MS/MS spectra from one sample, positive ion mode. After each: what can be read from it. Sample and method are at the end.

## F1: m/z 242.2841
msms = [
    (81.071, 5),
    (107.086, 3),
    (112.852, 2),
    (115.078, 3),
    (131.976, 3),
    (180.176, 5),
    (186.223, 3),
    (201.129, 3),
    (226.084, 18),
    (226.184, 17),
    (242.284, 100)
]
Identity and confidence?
Best ion formula, uncertain: C16H36N+. Elutes at 4.6 min.

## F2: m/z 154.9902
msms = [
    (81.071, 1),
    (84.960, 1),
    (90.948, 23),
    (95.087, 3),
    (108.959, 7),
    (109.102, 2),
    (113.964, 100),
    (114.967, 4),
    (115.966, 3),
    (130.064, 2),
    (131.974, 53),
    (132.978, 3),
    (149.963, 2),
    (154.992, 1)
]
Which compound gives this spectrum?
Reads as inorganic or metal-containing ion. (p = 0.80). Elutes at 4.6 min.

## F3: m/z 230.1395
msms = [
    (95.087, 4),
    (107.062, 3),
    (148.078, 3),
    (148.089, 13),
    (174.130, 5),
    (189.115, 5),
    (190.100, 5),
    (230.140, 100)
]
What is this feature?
Composition C12H16N5+; not identified further. This scan alone may not settle the call. Elutes at 4.6 min.

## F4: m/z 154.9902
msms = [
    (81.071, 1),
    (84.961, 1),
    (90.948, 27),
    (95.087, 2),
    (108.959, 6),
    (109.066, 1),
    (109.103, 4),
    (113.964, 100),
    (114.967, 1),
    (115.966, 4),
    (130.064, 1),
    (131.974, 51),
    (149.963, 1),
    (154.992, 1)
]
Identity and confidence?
Reads as inorganic or metal-containing ion. (p = 0.80). Elutes at 4.5 min.

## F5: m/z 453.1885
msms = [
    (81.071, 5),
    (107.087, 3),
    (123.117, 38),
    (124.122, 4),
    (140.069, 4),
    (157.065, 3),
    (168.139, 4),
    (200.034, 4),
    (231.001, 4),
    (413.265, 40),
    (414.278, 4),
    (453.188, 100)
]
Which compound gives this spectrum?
Fragments with one fitting formula: 168.139 C10H18NO+, 123.117 C9H15+. Elutes at 4.5 min.

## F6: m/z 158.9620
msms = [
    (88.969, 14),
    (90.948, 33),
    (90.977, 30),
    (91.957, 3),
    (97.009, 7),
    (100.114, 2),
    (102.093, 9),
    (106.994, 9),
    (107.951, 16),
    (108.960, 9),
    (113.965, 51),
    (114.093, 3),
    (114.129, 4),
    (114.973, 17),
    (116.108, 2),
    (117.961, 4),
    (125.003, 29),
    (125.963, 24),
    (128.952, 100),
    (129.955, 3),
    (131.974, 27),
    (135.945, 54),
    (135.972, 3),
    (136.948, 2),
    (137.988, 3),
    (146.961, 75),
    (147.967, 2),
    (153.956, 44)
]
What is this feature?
Reads as inorganic or metal-containing ion. (p = 0.80). Elutes at 4.5 min.

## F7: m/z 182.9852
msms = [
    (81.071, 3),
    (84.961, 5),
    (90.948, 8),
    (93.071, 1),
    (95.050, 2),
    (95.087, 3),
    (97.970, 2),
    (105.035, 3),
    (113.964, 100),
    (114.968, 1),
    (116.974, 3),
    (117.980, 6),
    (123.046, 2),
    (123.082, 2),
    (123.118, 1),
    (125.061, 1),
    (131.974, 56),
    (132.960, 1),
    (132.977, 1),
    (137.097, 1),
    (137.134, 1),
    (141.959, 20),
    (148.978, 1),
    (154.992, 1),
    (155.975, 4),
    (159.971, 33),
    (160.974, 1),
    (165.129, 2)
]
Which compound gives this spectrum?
Reads as inorganic or metal-containing ion. (p = 0.80). Elutes at 4.7 min.

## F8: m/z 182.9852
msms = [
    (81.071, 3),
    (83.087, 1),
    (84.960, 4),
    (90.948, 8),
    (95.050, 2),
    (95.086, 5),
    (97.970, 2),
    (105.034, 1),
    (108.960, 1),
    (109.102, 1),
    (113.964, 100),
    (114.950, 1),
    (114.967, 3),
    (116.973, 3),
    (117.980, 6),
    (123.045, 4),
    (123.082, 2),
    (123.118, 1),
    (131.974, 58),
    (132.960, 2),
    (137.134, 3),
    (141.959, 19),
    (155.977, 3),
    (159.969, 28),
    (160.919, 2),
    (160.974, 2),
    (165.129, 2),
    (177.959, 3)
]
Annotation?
Reads as inorganic or metal-containing ion. (p = 0.80). Elutes at 4.6 min.

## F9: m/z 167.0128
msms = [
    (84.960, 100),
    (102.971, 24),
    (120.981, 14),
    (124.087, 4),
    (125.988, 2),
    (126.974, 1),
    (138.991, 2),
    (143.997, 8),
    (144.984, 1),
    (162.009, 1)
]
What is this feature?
Reads as inorganic or metal-containing ion. (p = 0.80). Elutes at 4.5 min.

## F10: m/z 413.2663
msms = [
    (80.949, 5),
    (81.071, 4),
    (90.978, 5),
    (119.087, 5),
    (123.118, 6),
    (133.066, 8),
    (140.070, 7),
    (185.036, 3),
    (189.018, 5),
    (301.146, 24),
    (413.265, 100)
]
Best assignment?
Best ion formula, uncertain: C24H38NaO4+. Elutes at 4.5 min.

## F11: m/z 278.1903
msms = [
    (80.949, 1),
    (84.082, 7),
    (91.055, 28, "C7H7+"),
    (92.058, 2),
    (95.087, 1),
    (105.070, 23, "C8H9+"),
    (106.074, 2),
    (117.070, 21, "C9H9+"),
    (118.074, 2),
    (129.071, 1),
    (141.072, 1),
    (149.023, 18),
    (150.028, 1),
    (155.086, 7, "C12H11+"),
    (167.036, 1),
    (178.080, 2),
    (179.087, 2),
    (191.088, 10),
    (192.092, 1),
    (193.103, 1),
    (204.095, 1),
    (205.104, 5),
    (206.107, 1),
    (213.925, 2),
    (218.109, 5, "C17H14+•"),
    (233.132, 37, "C18H17+ loss of C2H7N"),
    (234.136, 10),
    (278.190, 100, "C20H24N+ (precursor)")
]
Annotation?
Composition C20H24N+; not identified further. This scan alone may not settle the call. (p = 0.97). Elutes at 4.5 min.

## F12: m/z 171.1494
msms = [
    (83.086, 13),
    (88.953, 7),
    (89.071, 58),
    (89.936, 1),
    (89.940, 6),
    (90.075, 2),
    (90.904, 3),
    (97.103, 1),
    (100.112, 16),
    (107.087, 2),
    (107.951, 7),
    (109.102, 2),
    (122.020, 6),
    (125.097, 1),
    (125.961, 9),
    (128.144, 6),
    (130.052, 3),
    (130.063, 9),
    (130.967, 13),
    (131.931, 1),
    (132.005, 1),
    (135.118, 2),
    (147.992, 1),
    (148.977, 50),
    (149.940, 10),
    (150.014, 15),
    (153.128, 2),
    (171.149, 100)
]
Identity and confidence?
Ion C9H19N2O+, likely [M+H]+ of C9H18N2O; structure open. Elutes at 4.5 min.

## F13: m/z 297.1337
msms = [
    (81.071, 3),
    (81.113, 1),
    (87.045, 3),
    (95.087, 5, "C7H11+"),
    (107.087, 5, "C8H11+"),
    (107.981, 2),
    (109.103, 2),
    (123.082, 2),
    (133.065, 100, "C9H9O+"),
    (134.070, 11),
    (144.869, 2),
    (177.167, 2),
    (194.786, 2),
    (204.900, 2),
    (232.932, 10),
    (250.227, 2),
    (250.943, 7)
]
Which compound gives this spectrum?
Ion C15H21O6+, likely [M+H]+ of C15H20O6; structure open. (p = 0.84). Elutes at 4.5 min.

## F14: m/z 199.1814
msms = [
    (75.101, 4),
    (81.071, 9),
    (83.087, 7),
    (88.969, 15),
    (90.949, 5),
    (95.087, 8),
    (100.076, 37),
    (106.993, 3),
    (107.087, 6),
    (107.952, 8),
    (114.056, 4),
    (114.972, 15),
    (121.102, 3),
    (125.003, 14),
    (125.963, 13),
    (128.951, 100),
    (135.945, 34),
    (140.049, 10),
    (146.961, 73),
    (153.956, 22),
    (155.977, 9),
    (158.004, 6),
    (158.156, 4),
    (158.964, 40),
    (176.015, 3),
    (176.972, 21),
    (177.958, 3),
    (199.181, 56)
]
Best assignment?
Best ion formula, uncertain: C11H23N2O+. The call may need more than this one scan. Much of the strong signal is not assigned to this ion. Elutes at 4.6 min.

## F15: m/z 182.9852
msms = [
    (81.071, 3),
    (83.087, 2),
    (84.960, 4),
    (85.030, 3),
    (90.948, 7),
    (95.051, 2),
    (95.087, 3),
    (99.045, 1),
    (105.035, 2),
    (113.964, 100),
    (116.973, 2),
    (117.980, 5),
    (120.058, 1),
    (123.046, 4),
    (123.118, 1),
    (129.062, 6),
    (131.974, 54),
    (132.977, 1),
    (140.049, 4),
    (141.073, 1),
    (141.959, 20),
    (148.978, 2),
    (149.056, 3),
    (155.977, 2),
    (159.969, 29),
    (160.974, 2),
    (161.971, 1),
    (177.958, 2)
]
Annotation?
Reads as inorganic or metal-containing ion. (p = 0.80). Elutes at 4.5 min.

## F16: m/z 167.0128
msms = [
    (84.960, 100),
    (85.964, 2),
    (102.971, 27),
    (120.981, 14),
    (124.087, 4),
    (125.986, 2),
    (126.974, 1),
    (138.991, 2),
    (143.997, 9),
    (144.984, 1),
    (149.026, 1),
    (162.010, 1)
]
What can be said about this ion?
Reads as inorganic or metal-containing ion. (p = 0.80). Elutes at 4.6 min.

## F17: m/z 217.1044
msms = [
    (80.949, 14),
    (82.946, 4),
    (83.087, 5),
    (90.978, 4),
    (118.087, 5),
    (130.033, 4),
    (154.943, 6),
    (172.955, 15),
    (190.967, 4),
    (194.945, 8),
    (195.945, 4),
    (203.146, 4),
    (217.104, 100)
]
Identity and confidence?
Reads as inorganic or metal-containing ion. (p = 0.80). Elutes at 4.5 min.

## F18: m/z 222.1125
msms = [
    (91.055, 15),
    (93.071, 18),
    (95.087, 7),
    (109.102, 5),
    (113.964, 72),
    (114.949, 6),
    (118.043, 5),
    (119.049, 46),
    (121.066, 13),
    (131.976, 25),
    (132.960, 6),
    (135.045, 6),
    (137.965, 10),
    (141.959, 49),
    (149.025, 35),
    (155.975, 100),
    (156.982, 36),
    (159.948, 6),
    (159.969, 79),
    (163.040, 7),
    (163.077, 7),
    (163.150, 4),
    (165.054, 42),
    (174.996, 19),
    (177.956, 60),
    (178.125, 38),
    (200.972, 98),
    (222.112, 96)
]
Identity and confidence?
Best ion formula, uncertain: C12H16NO3+. The call may need more than this one scan. Much of the strong signal is not assigned to this ion. Elutes at 4.6 min.

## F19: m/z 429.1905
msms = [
    (81.035, 2),
    (90.977, 4),
    (105.071, 4),
    (111.046, 2),
    (119.086, 25, "C9H11+"),
    (120.090, 2),
    (123.082, 2),
    (129.056, 4),
    (133.065, 100, "C9H9O+"),
    (134.070, 11),
    (135.082, 3),
    (147.067, 2),
    (158.966, 2),
    (279.127, 3)
]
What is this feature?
Composition C24H29O7+; not identified further. This scan alone may not settle the call. (p = 0.91). Elutes at 4.5 min.

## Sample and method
Organism or sample type: Homo sapiens
Instrument: Q Exactive
Preparation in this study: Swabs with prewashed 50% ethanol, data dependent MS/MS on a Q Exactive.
Material: skin or object surface swab
Extract: 50% ethanol swab
Project: MS Group 4 Person 4.1 through 4.4
Repository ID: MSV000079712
